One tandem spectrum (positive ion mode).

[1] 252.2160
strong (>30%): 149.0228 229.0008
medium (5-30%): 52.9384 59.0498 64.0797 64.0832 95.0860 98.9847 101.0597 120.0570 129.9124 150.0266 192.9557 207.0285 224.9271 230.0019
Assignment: No confident formula. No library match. Observed at 2.2 min.

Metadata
The study covers: Bacteria, Fungi
Mass spectrometer: Q Exactive Plus
Study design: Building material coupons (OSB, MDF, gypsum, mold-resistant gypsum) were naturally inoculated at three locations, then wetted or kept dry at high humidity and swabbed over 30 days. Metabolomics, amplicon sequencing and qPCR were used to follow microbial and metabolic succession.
Material: building material coupon swab
Setting: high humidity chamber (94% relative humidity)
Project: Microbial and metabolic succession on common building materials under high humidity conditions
Keywords: metabolomics, built environment
